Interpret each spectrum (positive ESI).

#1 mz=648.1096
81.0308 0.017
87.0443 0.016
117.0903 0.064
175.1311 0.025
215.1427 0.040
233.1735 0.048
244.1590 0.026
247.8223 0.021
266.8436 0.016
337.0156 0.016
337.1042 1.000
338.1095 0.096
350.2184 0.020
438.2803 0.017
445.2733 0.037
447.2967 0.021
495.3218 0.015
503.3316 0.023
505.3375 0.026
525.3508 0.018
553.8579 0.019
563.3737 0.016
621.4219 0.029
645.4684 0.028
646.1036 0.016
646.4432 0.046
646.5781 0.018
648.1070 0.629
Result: Ranked ion formulas (unconfirmed): C20H31N3O17PS+, score 0.11. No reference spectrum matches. Eluted at 9.7 min.

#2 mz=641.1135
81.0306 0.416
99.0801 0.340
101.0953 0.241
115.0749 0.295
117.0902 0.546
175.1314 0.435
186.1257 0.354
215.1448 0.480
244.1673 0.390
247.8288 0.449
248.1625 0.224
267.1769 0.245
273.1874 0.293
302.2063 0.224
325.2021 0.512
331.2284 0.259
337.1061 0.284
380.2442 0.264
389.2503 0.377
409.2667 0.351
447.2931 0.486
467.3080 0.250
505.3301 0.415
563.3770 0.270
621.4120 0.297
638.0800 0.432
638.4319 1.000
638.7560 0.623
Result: Best ion formula, uncertain: C30H25O16+. This scan alone may not settle the call. Some main peaks are unassigned, so the spectrum may be mixed. Eluted at 9.7 min.

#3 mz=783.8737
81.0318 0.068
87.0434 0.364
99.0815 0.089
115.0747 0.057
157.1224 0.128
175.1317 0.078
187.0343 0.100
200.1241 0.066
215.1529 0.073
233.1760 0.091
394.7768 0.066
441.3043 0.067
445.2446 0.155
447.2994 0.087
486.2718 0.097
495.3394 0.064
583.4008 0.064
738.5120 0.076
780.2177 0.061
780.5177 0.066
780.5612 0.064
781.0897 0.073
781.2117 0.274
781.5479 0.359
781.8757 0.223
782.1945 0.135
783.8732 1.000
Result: Fragments with one fitting formula: 157.1224 C9H17O2+, 87.0434 C4H7O2+. No confident formula. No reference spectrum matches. Eluted at 9.7 min.

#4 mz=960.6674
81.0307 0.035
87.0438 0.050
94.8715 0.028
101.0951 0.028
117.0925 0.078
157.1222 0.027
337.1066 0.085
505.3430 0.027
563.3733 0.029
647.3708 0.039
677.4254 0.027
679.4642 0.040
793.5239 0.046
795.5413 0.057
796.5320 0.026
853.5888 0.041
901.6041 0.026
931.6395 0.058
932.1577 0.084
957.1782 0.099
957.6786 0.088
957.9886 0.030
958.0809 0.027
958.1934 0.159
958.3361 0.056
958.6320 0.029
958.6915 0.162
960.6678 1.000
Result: Fragments with one fitting formula: 157.1222 C9H17O2+, 87.0438 C4H7O2+. No confident formula. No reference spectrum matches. Eluted at 9.7 min.

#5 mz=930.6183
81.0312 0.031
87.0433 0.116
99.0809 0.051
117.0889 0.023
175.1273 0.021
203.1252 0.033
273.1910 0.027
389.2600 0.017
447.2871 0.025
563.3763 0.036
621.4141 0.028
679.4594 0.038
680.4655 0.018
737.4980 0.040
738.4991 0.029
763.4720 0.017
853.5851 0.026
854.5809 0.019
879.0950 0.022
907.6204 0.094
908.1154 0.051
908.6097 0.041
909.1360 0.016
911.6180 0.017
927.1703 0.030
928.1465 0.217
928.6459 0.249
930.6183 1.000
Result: Fragments with one fitting formula: 99.0809 C6H11O+, 87.0433 C4H7O2+. No confident formula. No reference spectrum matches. Eluted at 9.7 min.

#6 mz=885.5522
87.0438 0.138 C4H7O2+
99.0798 0.084 C6H11O+
108.0875 0.077
115.0757 0.153 C6H11O2+
117.0913 0.238 C6H13O2+
175.1348 0.126 C12H17N+•
233.1768 0.101
389.2502 0.061
473.1988 0.137
474.2029 0.081 C27H28N3O5+
475.2127 0.081
519.2360 0.131
545.2136 0.072
546.2243 0.058 C35H32NO5+
547.2326 1.000 C33H31N4O4+
548.2369 0.300
549.2411 0.068
579.2584 0.078 C34H35N4O5+
606.2462 0.277 C35H34N4O6+•
607.2537 0.874 C35H35N4O6+
608.2535 0.377
609.2589 0.072
621.4219 0.065 C45H53N2+
737.5053 0.135 C51H65N2O2+
795.5429 0.070
853.5765 0.094
881.2789 0.098
885.5486 0.998 precursor
Result: Likely formula C55H72N4O6 ([M+H]+, ion C55H73N4O6+). Class: Tetrapyrroles and derivatives. Confidence 0.75. Eluted at 9.5 min.
Ranked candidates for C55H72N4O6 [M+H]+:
  Pheophytin-b, C=Cc1c(C)c2cc3nc(c4c5[nH]c(cc6nc(cc1[nH]2)C(C=O)=C6CC)c(C)c5C(=O)C4C(=O)OC)C(CCC(=O)OCC=C(C)CCCC(C)CCCC(C)CCCC(C)C)C3C: 0.21
  C=CC1=C(C)c2cc3[nH]c(c4c5nc(cc6[nH]c(cc1n2)c(C=O)c6CC)C(C)=C5C(=O)C4C(=O)OC)C(CCC(=O)OCC=C(C)CCCC(C)CCCC(C)CCCC(C)C)C3C: 0.11
  C=CC1=C(C)C2=NC1=CC1=NC(=C(CC)C1=CO)C=c1[nH]c3c(c1C)C(=O)C(C(=O)OC)C=3C1=NC(=C2)C(C)C1CCC(=O)OCC=C(C)CCCC(C)CCCC(C)CCCC(C)C: 0.05
  CCC1=C(C)c2cc3[nH]c(cc4nc(c5c6[nH]c(cc1n2)c(C)c6C(O)=C5C(=O)OC)C(CCC(=O)OCC=C(C)CCCC(C)CCCC(C)CCCC(C)C)=C4C)c(C)c3C(C)=O: 0.04
  C=Cc1c(C=O)c2cc3nc(c4c5[nH]c(cc6nc(cc1[nH]2)C(C)=C6CC)c(C)c5C(=O)C4C(=O)OC)C(CCC(=O)OCC=C(C)CCCC(C)CCCC(C)CCCC(C)C)C3C: 0.03
  other: 0.56

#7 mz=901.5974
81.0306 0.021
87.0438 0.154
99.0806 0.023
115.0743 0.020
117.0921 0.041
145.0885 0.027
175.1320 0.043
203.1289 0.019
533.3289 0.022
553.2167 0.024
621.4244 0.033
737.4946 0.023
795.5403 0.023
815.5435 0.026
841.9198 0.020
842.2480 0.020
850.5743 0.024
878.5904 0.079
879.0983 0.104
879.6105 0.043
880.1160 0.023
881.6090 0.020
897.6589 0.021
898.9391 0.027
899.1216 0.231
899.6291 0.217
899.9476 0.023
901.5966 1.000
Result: Fragments with one fitting formula: 99.0806 C6H11O+, 87.0438 C4H7O2+. No confident formula. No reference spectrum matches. Eluted at 9.5 min.

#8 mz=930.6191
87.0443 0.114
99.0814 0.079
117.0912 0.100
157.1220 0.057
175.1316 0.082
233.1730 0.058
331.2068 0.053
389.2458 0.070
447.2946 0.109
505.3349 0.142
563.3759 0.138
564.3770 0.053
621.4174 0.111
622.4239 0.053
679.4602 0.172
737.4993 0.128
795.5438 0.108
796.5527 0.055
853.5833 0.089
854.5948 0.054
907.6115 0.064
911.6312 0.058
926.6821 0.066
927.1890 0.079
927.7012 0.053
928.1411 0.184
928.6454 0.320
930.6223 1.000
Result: Fragments with one fitting formula: 117.0912 C6H13O2+, 87.0443 C4H7O2+. No confident formula. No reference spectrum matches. Eluted at 9.6 min.

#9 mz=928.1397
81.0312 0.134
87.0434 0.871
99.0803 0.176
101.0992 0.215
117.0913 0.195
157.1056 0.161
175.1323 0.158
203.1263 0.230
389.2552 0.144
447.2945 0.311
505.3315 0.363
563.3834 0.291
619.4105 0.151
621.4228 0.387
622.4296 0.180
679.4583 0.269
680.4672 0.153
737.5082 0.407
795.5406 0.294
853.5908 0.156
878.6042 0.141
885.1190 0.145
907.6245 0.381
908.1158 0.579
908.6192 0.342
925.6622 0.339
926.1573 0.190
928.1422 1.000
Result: Fragments with one fitting formula: 117.0913 C6H13O2+, 87.0434 C4H7O2+. No confident formula. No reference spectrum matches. Eluted at 9.7 min.

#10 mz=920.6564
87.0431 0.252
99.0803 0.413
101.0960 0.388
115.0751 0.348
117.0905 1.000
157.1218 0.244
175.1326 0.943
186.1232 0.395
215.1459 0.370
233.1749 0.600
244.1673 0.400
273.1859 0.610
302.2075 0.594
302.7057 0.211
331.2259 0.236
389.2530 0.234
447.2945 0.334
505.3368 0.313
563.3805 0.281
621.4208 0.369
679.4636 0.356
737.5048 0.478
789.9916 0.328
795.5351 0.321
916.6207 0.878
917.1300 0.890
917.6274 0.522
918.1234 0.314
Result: Fragments with one fitting formula: 101.0960 C6H13O+, 87.0431 C4H7O2+. No confident formula. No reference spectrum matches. Eluted at 9.5 min.

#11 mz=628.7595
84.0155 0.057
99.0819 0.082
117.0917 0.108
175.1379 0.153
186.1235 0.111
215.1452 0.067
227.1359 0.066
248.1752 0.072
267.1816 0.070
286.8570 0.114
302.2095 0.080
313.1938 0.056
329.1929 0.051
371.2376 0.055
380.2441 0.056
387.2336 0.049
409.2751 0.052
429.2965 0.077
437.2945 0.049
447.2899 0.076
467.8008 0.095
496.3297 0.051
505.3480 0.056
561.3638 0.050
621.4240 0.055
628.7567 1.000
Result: Reads as inorganic or metal-containing ion. This scan alone may not settle the call. Confidence 0.70. Eluted at 9.5 min.

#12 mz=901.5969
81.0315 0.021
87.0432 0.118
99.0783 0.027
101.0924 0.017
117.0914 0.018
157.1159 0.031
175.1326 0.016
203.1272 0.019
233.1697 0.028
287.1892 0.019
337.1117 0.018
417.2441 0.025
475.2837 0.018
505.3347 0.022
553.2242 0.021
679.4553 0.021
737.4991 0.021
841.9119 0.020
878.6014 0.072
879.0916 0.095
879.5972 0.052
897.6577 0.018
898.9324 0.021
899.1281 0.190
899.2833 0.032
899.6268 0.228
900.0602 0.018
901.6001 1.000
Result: Fragments with one fitting formula: 117.0914 C6H13O2+, 87.0432 C4H7O2+. No confident formula. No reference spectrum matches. Eluted at 9.5 min.

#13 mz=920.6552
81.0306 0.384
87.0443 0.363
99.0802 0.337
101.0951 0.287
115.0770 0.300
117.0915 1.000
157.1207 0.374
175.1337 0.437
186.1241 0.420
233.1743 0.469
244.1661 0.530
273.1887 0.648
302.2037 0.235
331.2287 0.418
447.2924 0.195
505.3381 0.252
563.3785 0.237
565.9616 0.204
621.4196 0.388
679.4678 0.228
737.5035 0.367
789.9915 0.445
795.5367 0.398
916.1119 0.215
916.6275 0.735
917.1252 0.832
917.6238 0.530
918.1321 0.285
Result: Fragments with one fitting formula: 117.0915 C6H13O2+, 87.0443 C4H7O2+. No confident formula. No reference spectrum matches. Eluted at 9.5 min.

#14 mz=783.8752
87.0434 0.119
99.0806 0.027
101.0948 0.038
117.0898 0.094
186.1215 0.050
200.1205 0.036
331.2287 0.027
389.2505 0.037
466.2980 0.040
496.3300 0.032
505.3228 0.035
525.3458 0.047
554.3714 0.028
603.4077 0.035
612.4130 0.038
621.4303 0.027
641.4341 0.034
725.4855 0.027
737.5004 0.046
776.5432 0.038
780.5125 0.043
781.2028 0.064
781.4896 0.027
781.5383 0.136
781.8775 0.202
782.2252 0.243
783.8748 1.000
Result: Fragments with one fitting formula: 99.0806 C6H11O+, 87.0434 C4H7O2+. No confident formula. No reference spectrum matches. Eluted at 9.8 min.

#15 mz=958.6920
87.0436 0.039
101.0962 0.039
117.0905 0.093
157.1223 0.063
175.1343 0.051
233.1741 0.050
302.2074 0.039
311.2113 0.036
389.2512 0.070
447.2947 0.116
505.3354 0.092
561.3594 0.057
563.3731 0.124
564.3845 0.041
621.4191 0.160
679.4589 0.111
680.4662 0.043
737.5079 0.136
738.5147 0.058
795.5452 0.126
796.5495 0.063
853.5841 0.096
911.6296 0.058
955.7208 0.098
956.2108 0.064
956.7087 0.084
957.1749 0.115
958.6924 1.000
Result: Fragments with one fitting formula: 157.1223 C9H17O2+, 101.0962 C6H13O+, 87.0436 C4H7O2+. No confident formula. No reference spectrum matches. Eluted at 9.7 min.

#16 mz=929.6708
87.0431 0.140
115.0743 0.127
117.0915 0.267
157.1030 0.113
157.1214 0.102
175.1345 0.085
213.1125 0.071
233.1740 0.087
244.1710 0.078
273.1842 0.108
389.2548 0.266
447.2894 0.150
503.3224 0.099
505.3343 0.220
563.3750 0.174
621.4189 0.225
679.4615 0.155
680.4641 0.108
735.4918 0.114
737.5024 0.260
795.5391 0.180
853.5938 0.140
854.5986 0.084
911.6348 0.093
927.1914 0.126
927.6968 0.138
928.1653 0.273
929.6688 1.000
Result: Fragments with one fitting formula: 117.0915 C6H13O2+, 87.0431 C4H7O2+. No confident formula. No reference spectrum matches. Eluted at 9.5 min.

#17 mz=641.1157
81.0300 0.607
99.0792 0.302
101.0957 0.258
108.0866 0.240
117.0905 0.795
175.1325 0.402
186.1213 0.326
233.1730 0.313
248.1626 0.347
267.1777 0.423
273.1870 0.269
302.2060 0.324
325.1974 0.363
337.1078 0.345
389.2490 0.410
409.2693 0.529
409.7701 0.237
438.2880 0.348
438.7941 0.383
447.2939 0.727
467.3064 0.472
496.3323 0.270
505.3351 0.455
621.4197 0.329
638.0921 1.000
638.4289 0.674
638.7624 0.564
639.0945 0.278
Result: Best ion formula, uncertain: C30H25O16+. This scan alone may not settle the call. Some main peaks are unassigned, so the spectrum may be mixed. Eluted at 9.8 min.

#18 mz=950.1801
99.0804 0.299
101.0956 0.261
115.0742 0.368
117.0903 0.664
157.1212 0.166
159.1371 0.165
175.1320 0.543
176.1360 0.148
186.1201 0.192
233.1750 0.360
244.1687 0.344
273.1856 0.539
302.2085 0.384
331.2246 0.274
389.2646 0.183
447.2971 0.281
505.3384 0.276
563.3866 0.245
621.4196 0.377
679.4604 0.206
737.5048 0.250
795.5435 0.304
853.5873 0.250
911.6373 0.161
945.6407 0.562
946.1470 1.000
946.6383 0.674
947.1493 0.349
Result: Fragments with one fitting formula: 99.0804 C6H11O+. No confident formula. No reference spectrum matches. Eluted at 9.8 min.

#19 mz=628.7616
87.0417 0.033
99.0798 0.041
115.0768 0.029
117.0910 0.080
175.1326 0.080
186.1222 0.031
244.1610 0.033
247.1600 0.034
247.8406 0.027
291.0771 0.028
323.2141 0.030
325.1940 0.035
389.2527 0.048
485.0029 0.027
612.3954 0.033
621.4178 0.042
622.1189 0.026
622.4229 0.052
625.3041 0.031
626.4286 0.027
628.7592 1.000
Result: Reads as inorganic or metal-containing ion. This scan alone may not settle the call. Confidence 0.78. Eluted at 9.5 min.

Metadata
Organism or sample type: Homo sapiens
Instrument: maXis
Material: feces
Study: Danone fermentation study
MassIVE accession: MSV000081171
